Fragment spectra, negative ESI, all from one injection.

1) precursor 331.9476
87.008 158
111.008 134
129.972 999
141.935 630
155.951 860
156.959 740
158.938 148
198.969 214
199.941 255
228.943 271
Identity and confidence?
Likely inorganic or metal-containing ion. Energy setting: 30.

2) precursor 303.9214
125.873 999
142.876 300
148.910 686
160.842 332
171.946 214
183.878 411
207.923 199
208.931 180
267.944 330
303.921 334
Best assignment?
Likely inorganic or metal-containing ion. Energy setting: 25.

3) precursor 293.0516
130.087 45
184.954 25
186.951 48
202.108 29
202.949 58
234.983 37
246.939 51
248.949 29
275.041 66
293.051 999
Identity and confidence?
Precursor loses H2O to 275.041. Energy setting: 10.

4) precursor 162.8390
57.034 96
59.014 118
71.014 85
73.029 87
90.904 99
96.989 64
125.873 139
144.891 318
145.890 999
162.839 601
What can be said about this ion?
Likely inorganic or metal-containing ion. Energy setting: 50.

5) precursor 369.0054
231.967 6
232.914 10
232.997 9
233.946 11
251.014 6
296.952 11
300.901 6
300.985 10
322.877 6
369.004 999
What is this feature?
Likely inorganic or metal-containing ion. Energy setting: 10.

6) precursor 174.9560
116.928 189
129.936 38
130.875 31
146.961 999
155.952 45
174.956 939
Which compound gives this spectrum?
Likely inorganic or metal-containing ion. Energy setting: 10.

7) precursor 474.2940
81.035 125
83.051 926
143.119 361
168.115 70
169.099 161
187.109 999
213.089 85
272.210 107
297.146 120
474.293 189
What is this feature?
Fragments with one fitting formula: 143.119 C7H15N2O-, 81.035 C5H5O-. Energy setting: 50.

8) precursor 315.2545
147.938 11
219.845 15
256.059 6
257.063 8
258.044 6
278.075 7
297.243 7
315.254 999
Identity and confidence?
Tentative composition C18H35O4-. Energy setting: 20.

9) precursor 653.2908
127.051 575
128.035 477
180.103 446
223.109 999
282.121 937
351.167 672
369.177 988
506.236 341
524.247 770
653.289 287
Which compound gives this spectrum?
Precursor loses C5H7NO3 to 524.247. Fragments with one fitting formula: 128.035 C5H6NO3-, 127.051 C5H7N2O2-. Energy setting: 30.

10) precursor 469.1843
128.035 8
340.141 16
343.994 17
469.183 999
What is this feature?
Tentative composition C22H25N6O6-. Energy setting: 10.
Peak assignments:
128.035 C5H6NO3-
340.141 C17H18N5O3-
469.183 C22H25N6O6- (precursor)

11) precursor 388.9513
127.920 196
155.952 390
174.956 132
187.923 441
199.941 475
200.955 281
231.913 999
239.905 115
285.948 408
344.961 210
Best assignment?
Likely inorganic or metal-containing ion. Energy setting: 25.

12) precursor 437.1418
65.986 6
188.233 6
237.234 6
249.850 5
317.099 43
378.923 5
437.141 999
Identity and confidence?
Formula candidates: C16H25N2O12- 0.09. Energy setting: 10.

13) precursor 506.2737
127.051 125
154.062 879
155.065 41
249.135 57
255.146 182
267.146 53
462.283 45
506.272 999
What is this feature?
Formula candidates: C23H36N7O6- 0.10. Fragments with one fitting formula: 154.062 C6H8N3O2-, 127.051 C5H7N2O2-. Energy setting: 25.

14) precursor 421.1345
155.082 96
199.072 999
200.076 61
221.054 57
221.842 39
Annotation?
Tentative composition C16H22N4NaO8-. Another ion of the same compound would help confirm this. Energy setting: 30.
Peak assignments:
155.082 C7H11N2O2-
199.072 C8H11N2O4-
221.054 C8H10N2NaO4-

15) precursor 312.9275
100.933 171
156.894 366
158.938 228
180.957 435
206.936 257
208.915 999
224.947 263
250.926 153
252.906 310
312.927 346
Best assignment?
Likely inorganic or metal-containing ion. Energy setting: 20.

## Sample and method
Organism listed for the study: Homo sapiens
Data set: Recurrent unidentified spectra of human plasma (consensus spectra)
